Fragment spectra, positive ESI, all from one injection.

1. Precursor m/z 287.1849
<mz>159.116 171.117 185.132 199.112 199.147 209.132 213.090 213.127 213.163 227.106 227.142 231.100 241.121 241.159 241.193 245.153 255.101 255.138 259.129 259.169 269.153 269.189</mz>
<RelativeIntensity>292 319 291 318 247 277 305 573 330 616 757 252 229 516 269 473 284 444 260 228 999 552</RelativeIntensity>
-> Tentative composition C15H27O5+. This ion alone may not settle the call. Retention time: 8.6 min.

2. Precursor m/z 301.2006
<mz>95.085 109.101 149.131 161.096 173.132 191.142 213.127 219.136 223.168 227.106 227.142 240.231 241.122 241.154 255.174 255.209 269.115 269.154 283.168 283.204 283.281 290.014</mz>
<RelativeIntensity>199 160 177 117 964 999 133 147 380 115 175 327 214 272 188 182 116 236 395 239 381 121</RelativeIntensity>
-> Tentative composition C16H29O5+. This spectrum alone may not be enough to confirm it. Retention time: 8.6 min.
Peaks: 95.085 = C7H11+; 109.101 = C8H13+; 149.131 = C11H17+; 161.096 = C11H13O+; 173.132 = C13H17+; 191.142 = C13H19O+; 213.127 = C15H17O+ (loss of CH12O4); 219.136 = C14H19O2+ (loss of C2H10O3); 223.168 = C14H23O2+ (loss of C2H6O3)

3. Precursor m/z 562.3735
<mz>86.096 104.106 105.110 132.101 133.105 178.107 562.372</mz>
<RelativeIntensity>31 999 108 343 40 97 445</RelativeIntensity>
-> [M+H]+ of C32H51NO7; probably LDGCC 22:6, CCC=CCC=CCC=CCC=CCC=CCC=CCCC(=O)OCC(O)COC(OCC[N+](C)(C)C)C(=O)[O-] or a near isomer. Retention time: 8.8 min.
Peaks: 104.106 = C5H14NO+; 132.101 = C6H14NO2+; 178.107 = C7H16NO4+; 562.372 = C32H52NO7+ (precursor)
Possible structures for C32H51NO7 [M+H]+ (probability): LDGCC 22:6, CCC=CCC=CCC=CCC=CCC=CCC=CCCC(=O)OCC(O)COC(OCC[N+](C)(C)C)C(=O)[O-]: 0.80; other: 0.20

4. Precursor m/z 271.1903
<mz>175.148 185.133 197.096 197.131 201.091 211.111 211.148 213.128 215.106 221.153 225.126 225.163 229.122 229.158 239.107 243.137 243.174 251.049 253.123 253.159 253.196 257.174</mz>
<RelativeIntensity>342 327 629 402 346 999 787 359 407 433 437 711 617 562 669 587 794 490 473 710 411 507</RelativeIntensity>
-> Ion formula C15H27O4+; adduct and structure open. A better scan would help confirm this. Retention time: 8.9 min.

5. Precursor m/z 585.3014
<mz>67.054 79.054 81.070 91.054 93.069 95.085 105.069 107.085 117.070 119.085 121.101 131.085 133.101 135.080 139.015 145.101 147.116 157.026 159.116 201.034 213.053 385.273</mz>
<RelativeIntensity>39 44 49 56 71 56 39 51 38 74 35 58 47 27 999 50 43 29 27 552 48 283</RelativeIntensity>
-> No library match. No confident formula. Low-mass fragments fit 145.101 C11H13+, 131.085 C10H11+, 119.085 C9H11+, 107.085 C8H11+, 95.085 C7H11+, 93.069 C7H9+, 91.054 C7H7+. Retention time: 9.0 min.

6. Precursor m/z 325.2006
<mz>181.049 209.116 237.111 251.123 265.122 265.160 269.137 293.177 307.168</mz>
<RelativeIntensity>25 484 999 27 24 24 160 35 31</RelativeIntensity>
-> C18H29O5+; most likely C18H28O5 as [M+H]+. No structure assigned. Retention time: 9.1 min.
Peaks: 209.116 = C12H17O3+; 237.111 = C13H17O4+ (loss of C5H12O); 269.137 = C14H21O5+ (loss of C4H8)

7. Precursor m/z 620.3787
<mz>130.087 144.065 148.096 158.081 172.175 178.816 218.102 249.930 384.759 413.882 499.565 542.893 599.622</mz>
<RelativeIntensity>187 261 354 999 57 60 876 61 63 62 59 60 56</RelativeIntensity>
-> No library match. Tentative formulas, best first: C34H54NO9+ 0.69. Assuming C34H54NO9+: fragments: 218.102 C9H16NO5+, 158.081 C7H12NO3+. Retention time: 9.1 min.

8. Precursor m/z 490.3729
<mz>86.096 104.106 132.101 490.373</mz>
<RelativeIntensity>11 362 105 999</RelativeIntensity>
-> [M+H]+ of C26H51NO7; probably LDGCC 16:0, CCCCCCCCCCCCCCCC(=O)OCC(O)COC(OCC[N+](C)(C)C)C(=O)[O-] or a near isomer. Retention time: 9.2 min.
Peaks: 104.106 = C5H14NO+; 132.101 = C6H14NO2+; 490.373 = C26H52NO7+ (precursor)
Possible structures for C26H51NO7 [M+H]+ (probability): LDGCC 16:0, CCCCCCCCCCCCCCCC(=O)OCC(O)COC(OCC[N+](C)(C)C)C(=O)[O-]: 0.84; other: 0.16

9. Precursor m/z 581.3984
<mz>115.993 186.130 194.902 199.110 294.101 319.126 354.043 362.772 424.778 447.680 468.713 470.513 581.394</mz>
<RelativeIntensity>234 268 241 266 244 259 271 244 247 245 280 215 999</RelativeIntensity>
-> Ion formula C40H53O3+; adduct and structure open. A better scan would help confirm this. Retention time: 9.3 min.

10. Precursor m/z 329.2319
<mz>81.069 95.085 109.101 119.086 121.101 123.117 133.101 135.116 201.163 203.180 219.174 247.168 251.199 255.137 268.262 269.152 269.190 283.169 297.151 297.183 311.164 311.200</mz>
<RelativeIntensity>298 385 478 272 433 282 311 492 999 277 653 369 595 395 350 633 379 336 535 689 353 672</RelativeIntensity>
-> Tentative composition C18H33O5+. This ion alone may not settle the call. Retention time: 9.4 min.

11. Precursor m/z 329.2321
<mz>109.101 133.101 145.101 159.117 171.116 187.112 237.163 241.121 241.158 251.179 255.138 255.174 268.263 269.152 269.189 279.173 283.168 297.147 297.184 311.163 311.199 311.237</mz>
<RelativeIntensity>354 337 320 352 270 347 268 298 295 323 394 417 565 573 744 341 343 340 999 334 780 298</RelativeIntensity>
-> Tentative composition C18H33O5+. This spectrum alone may not be enough to confirm it. Retention time: 9.7 min.

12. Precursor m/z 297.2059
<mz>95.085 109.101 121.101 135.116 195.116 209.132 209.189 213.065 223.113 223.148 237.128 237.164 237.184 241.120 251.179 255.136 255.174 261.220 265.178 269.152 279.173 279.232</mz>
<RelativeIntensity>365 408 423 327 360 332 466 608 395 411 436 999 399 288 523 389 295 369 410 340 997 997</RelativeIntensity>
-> Ion formula C17H29O4+; adduct and structure open. A better scan would help confirm this. Retention time: 9.7 min.

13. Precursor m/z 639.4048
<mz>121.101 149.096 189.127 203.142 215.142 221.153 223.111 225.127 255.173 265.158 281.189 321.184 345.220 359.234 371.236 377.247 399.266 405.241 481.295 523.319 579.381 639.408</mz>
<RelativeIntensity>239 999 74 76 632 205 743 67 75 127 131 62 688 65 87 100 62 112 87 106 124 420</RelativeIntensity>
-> Tentative composition C42H55O5+. Retention time: 9.7 min.
Peaks: 121.101 = C9H13+; 149.096 = C10H13O+; 189.127 = C13H17O+; 203.142 = C14H19O+; 215.142 = C15H19O+; 221.153 = C14H21O2+; 223.111 = C16H15O+; 255.173 = C18H23O+; 265.158 = C19H21O+; 281.189 = C20H25O+; 321.184 = C22H25O2+; 345.220 = C25H29O+; 371.236 = C27H31O+; 377.247 = C26H33O2+; 399.266 = C29H35O+; 405.241 = C27H33O3+; 523.319 = C36H43O3+; 579.381 = C40H51O3+ (loss of C2H4O2); 639.408 = C42H55O5+ (precursor)

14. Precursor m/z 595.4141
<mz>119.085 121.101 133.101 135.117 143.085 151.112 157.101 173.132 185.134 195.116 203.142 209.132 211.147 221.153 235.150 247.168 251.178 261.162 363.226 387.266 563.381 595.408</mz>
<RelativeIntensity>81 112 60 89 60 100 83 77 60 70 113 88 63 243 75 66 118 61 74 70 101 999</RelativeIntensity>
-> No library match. No confident formula. Low-mass fragments fit 157.101 C12H13+, 143.085 C11H11+, 135.117 C10H15+, 133.101 C10H13+, 121.101 C9H13+, 119.085 C9H11+. Retention time: 9.7 min.

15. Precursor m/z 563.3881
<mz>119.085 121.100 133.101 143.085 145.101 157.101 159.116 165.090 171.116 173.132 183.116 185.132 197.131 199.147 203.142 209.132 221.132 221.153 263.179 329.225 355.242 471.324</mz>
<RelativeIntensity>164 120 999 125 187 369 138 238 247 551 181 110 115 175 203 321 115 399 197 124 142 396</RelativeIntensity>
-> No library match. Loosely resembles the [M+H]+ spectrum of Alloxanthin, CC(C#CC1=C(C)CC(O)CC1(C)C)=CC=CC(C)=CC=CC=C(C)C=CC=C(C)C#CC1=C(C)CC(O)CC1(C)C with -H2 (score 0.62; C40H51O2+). Tentative formulas, best first: C40H51O2+ 0.82. If right, neutral C40H50O2, [M+H]+. Assuming C40H51O2+: main product ions: 471.324 C33H43O2+, 329.225 C25H29+, 263.179 C20H23+, 221.153 C14H21O2+, 221.132 C17H17+, 209.132 C16H17+, 203.142 C14H19O+, 199.147 C15H19+, 197.131 C15H17+, 185.132 C14H17+, 183.116 C14H15+, 173.132 C13H17+, 171.116 C13H15+, 165.090 C10H13O2+, 159.116 C12H15+, 157.101 C12H13+, 145.101 C11H13+, 143.085 C11H11+, 133.101 C10H13+, 121.100 C9H13+, 119.085 C9H11+. Retention time: 10.0 min.

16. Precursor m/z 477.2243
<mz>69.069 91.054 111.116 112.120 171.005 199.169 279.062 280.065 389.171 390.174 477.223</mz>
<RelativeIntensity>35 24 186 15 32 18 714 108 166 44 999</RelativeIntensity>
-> [M+Na]+ of C27H34O6; a weak lead is CC(C)C(=O)OCC(C)(C)C(OC(=O)c1ccccc1C(=O)OCc1ccccc1)C(C)C or something close to it. Class: Benzene and substituted derivatives. Retention time: 10.4 min.
Peaks: 69.069 = C5H9+; 111.116 = C8H15+; 279.062 = C15H12NaO4+; 389.171 = C23H26NaO4+ (loss of C4H8O2); 477.223 = C27H34NaO6+ (precursor)
Possible structures for C27H34O6 [M+Na]+ (probability): CC(C)C(=O)OCC(C)(C)C(OC(=O)c1ccccc1C(=O)OCc1ccccc1)C(C)C: 0.56; CCCC(=O)OCC(C)(C)C(OC(=O)c1ccccc1C(=O)OCc1ccccc1)C(C)C: 0.08; CC(C)C(=O)OC(C(C)C)C(C)(C)COC(=O)c1ccccc1C(=O)OCc1ccccc1 (in silico): 0.03; other: 0.33

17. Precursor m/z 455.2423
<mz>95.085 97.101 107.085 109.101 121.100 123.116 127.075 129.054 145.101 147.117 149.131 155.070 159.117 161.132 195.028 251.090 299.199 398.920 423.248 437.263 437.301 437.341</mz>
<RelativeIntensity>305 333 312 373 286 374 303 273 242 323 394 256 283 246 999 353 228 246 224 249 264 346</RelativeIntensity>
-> Tentative composition C27H35O6+. Retention time: 10.4 min.
Peaks: 95.085 = C7H11+; 97.101 = C7H13+; 107.085 = C8H11+; 109.101 = C8H13+; 121.100 = C9H13+; 123.116 = C9H15+; 127.075 = C7H11O2+; 129.054 = C6H9O3+; 145.101 = C11H13+; 147.117 = C11H15+; 149.131 = C11H17+; 155.070 = C8H11O3+; 159.117 = C12H15+; 161.132 = C12H17+; 195.028 = C9H7O5+; 251.090 = C13H15O5+; 299.199 = C20H27O2+

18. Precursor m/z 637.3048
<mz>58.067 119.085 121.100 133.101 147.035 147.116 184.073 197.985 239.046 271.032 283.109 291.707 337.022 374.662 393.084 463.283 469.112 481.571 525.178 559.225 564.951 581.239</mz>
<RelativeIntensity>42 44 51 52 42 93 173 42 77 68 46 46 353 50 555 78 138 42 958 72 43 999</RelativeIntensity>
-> [M+H]+ of C33H50O8P2; best candidate, uncertain: CC(C)(C)c1ccc(OP2(=O)OCC3(CO2)COP(=O)(Oc2ccc(C(C)(C)C)cc2C(C)(C)C)OC3)c(C(C)(C)C)c1. Retention time: 10.5 min.
Peaks: 119.085 = C9H11+; 121.100 = C9H13+; 133.101 = C10H13+; 147.116 = C11H15+; 184.073 = C9H12O4+•; 239.046 = C11H12O4P+; 283.109 = C14H20O4P+; 337.022 = C11H15O8P2+; 393.084 = C15H23O8P2+; 463.283 = C30H39O4+; 525.178 = C25H35O8P2+; 581.239 = C29H43O8P2+ (loss of C4H8)
Possible structures for C33H50O8P2 [M+H]+ (probability): CC(C)(C)c1ccc(OP2(=O)OCC3(CO2)COP(=O)(Oc2ccc(C(C)(C)C)cc2C(C)(C)C)OC3)c(C(C)(C)C)c1: 0.62; other: 0.38

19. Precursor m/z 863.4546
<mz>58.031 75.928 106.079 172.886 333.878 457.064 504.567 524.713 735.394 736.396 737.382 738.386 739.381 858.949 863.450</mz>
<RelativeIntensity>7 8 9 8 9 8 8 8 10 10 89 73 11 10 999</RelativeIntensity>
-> C47H68NaO13+; most likely C47H68O13 as [M+Na]+. No structure assigned. This ion alone may not settle the call. Retention time: 10.6 min.
Peaks: 737.382 = C40H58NaO11+; 739.381 = C45H55O9+; 863.450 = C47H68NaO13+ (precursor)

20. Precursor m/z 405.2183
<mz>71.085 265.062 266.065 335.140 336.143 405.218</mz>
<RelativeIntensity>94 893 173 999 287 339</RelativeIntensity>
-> C23H34O4P+; most likely C23H33O4P as [M+H]+. No structure assigned. Retention time: 10.6 min.
Peaks: 71.085 = C5H11+; 265.062 = C13H14O4P+; 335.140 = C18H24O4P+ (loss of C5H10); 405.218 = C23H34O4P+ (precursor)
Possible structures for C23H33O4P [M+H]+ (probability): CCC(C)(C)c1ccc(OP(=O)(OC)Oc2ccc(C(C)(C)CC)cc2)cc1 (in silico): 0.17; other: 0.83

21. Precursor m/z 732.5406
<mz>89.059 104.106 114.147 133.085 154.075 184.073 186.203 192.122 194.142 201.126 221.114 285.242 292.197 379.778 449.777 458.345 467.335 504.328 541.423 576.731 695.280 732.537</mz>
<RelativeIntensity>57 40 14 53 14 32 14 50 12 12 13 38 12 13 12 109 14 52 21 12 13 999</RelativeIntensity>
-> C43H74NO8+; most likely C43H73NO8 as [M+H]+. No structure assigned. A better scan would help confirm this. Retention time: 11.2 min.
Peaks: 104.106 = C5H14NO+; 184.073 = C9H12O4+•; 192.122 = C8H18NO4+; 201.126 = C14H17O+; 285.242 = C17H33O3+; 458.345 = C25H48NO6+; 467.335 = C27H47O6+; 504.328 = C29H46NO6+; 541.423 = C35H57O4+; 732.537 = C43H74NO8+ (precursor)

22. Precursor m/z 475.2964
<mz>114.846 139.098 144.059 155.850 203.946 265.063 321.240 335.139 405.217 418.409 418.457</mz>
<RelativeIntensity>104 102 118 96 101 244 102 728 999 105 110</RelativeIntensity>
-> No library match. Tentative formulas, best first: C28H44O4P+ 0.53. If right, neutral C28H43O4P, [M+H]+. Assuming C28H44O4P+: fragment formulas: 405.217 C23H34O4P+, 335.139 C18H24O4P+. Retention time: 11.2 min.

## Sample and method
Source given for the study: environmental samples
MS platform: LTQ Orbitrap Elite
This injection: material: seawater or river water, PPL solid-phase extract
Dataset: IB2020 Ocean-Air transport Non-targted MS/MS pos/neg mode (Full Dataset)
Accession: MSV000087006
